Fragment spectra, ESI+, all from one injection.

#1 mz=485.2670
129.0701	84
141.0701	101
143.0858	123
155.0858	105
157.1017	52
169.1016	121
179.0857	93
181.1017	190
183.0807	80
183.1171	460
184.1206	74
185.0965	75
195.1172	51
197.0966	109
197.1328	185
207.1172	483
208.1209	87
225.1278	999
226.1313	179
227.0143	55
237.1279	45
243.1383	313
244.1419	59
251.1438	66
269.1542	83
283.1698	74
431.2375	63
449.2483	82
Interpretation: Ion formula probably C32H37O4+. (p = 0.64). Eluted at 16.5 min.

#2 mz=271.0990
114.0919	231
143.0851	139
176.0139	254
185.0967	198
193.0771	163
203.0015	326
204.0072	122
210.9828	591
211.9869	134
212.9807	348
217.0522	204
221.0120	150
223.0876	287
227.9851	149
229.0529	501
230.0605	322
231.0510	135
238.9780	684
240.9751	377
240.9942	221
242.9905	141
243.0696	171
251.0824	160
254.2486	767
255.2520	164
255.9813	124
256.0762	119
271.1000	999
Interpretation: Likely calcium adduct ion: CaC9H24O4Cl+. (p = 0.61). Eluted at 16.7 min.

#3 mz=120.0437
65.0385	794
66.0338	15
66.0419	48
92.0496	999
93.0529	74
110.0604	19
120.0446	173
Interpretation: Likely 2-Aminobenzoic acid, Nc1ccccc1C(=O)O or a close isomer (C7H7NO2, [M+H-H2O]+). (p = 0.75). Eluted at 16.7 min.
Candidates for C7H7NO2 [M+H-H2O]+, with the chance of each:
2-Aminobenzoic acid, Nc1ccccc1C(=O)O: 47%
something else: 53%

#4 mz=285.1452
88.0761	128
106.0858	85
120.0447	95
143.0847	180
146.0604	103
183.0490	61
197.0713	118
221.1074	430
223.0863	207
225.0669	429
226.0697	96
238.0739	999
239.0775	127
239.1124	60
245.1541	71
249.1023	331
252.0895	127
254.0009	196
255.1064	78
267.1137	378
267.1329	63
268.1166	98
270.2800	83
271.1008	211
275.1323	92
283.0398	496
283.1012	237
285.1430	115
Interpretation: Ion formula probably C16H22NaO3+. A better scan would help confirm this. Much of the strong signal is not assigned to this ion. Eluted at 16.8 min.

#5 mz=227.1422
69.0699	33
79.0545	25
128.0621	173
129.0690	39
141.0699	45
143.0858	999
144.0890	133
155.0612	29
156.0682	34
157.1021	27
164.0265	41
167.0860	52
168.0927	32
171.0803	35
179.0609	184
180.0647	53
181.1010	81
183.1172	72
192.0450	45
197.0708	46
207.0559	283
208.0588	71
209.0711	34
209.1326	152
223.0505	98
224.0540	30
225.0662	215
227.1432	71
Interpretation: Ion formula probably C16H19O+. (p = 0.80). Eluted at 16.8 min.

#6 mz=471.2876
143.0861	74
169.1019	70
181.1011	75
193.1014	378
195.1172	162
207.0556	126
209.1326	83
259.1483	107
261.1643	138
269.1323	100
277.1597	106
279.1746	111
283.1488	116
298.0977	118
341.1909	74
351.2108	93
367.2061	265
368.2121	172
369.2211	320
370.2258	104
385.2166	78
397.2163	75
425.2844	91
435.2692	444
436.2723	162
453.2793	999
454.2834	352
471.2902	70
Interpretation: Fragments: 453.2793 C32H37O2+, 435.2692 C32H35O+, 369.2211 C27H29O+, 193.1014 C15H13+. Ion formula probably C32H39O3+. (p = 0.65). Eluted at 16.8 min.

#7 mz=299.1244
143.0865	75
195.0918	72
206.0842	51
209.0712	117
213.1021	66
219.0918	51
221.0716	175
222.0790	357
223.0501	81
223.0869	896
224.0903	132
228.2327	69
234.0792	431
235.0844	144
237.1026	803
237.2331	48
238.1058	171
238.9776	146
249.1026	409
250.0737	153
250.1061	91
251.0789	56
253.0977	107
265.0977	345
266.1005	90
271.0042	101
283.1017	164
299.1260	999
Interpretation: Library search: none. Formula: undetermined. Small ions: 143.0865 C11H11+. Eluted at 16.8 min.

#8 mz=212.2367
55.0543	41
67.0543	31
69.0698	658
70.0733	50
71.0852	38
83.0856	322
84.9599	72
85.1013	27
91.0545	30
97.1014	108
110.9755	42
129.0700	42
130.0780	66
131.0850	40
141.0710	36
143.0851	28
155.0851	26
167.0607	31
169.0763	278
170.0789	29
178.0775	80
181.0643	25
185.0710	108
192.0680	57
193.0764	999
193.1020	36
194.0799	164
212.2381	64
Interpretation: Assigned ions: 97.1014 C7H13+, 83.0856 C6H11+, 69.0698 C5H9+, 55.0543 C4H7+. Ion formula C14H30N+; adduct and structure open. Eluted at 17.0 min.

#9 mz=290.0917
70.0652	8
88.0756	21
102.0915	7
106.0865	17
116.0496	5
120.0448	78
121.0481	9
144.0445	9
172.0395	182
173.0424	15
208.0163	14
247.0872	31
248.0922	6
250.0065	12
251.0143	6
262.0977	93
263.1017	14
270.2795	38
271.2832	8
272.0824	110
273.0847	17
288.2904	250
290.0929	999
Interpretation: Peaks explained: 272.0824 C17H10N3O+, 172.0395 C10H6NO2+. C17H12N3O2+; most likely C17H11N3O2 as [M+H]+. No structure assigned. (p = 0.97). Eluted at 17.0 min.
Candidates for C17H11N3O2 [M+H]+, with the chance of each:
O=C1Nc2ccccc2C1=Cc1nc2ccccc2c(=O)[nH]1: 18%
3-[(E)-(2-oxo-1H-indol-3-ylidene)methyl]-1H-cinnolin-4-one, O=C1Nc2ccccc2C1=Cc1n[nH]c2ccccc2c1=O: 4%
something else: 78%

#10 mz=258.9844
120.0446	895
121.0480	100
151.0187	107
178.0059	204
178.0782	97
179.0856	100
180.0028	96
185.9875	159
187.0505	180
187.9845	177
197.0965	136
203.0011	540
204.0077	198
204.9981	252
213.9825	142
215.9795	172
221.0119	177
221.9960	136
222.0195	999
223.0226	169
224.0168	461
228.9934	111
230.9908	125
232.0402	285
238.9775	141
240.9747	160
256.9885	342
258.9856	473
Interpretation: Ion formula probably C10H7Cl2N2O2+. The selected precursor is its M+2 isotope peak. (p = 0.59). Eluted at 17.0 min.

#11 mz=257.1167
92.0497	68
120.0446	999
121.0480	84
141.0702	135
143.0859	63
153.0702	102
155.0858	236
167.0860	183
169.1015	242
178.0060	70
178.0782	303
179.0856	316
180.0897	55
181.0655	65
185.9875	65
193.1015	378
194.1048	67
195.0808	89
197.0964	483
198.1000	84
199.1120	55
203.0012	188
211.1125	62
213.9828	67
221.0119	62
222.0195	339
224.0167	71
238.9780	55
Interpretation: Ion formula C16H17O3+; adduct and structure open. (p = 0.98). Eluted at 17.1 min.

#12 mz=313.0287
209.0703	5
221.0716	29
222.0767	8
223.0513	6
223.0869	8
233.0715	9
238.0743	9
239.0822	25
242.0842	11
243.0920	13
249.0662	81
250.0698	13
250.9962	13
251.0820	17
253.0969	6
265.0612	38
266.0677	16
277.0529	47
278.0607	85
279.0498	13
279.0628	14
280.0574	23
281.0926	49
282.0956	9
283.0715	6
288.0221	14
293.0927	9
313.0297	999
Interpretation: Assigned ions: 277.0529 C17H10ClN2+, 243.0920 C17H11N2+. C17H11Cl2N2+; most likely C17H10Cl2N2 as [M+H]+. No structure assigned. Eluted at 17.1 min.

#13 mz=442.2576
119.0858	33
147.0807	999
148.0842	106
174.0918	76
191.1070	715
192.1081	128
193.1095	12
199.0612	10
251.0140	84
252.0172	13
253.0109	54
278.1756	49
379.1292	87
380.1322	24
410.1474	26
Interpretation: Main product ions: 278.1756 C16H24NO3+, 191.1070 C12H15O2+, 174.0918 C11H12NO+, 147.0807 C10H11O+. Ion formula probably C26H36NO5+. (p = 0.89). Eluted at 17.1 min.

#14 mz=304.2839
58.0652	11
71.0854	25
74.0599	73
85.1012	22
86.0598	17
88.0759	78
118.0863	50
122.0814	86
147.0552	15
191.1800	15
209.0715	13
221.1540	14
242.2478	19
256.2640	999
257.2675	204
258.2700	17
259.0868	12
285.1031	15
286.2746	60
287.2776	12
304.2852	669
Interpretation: Fragments: 256.2640 C16H34NO+, 122.0814 C4H12NO3+. Tentatively N,N-bis(2-hydroxyethyl)tridecan-1-amine oxide, CCCCCCCCCCCCC[N+]([O-])(CCO)CCO or a related isomer (C17H37NO3, [M+H]+). (p = 0.67). Eluted at 17.1 min.
Candidates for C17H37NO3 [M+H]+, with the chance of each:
N,N-bis(2-hydroxyethyl)tridecan-1-amine oxide, CCCCCCCCCCCCC[N+]([O-])(CCO)CCO: 67%
something else: 33%

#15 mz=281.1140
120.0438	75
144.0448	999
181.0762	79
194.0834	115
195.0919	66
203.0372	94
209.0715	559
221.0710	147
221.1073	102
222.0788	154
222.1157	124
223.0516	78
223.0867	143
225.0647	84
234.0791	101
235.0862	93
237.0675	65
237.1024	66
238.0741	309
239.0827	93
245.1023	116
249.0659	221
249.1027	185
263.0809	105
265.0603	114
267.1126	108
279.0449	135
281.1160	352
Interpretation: Ion formula probably C14H13N6O+. A better scan would help confirm this. (p = 0.70). Eluted at 17.2 min.

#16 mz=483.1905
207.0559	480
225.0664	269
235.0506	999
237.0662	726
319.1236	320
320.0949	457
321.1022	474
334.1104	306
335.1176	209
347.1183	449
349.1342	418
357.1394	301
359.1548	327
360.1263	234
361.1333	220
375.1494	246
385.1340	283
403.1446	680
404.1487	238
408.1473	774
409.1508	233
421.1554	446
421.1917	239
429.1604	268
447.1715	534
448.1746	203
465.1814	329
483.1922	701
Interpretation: Ion formula probably C29H27N2O5+. (p = 0.65). Eluted at 17.3 min.

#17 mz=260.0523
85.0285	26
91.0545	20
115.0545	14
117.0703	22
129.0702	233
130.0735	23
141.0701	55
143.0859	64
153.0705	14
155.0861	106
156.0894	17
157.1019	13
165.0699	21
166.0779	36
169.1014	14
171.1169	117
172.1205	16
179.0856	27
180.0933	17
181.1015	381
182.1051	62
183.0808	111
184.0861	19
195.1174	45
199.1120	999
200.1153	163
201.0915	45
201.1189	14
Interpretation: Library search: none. Formula: undetermined. Eluted at 17.3 min.

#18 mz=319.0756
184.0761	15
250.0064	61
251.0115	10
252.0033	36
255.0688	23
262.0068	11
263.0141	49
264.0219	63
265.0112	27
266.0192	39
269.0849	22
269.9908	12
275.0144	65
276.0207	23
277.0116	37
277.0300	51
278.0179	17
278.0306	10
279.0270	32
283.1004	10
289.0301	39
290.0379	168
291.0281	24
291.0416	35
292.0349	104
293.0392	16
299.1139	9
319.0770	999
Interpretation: Assigned ions: 289.0301 C15H11Cl2N2+, 277.0300 C14H11Cl2N2+, 275.0144 C14H9Cl2N2+, 269.0849 C16H14ClN2+, 263.0141 C13H9Cl2N2+, 255.0688 C15H12ClN2+. C17H17Cl2N2+; most likely C17H16Cl2N2 as [M+H]+. No structure assigned. (p = 0.79). Eluted at 17.5 min.

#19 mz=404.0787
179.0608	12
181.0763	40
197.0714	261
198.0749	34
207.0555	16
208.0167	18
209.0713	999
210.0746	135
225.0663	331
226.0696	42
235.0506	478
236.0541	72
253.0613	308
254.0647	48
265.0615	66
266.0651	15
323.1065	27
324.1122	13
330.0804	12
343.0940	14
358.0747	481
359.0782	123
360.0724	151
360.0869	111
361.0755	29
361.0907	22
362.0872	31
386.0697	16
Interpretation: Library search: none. Candidate ion formulas, none certain: C20H19FNO3S2+ (96% of fragment height). Neutral losses: CH2O2 to 358.0747. Eluted at 17.6 min.

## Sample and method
Organism or sample type: Pseudomonas aurantiaca
Mass spectrometer: maXis
Preparation in this study: Cultures grown in DMBgly, KsB, MM9 or R4 media; extracts analysed by LC-MS/MS on a maXis qTOF.
Strain: PB-St2
Dataset: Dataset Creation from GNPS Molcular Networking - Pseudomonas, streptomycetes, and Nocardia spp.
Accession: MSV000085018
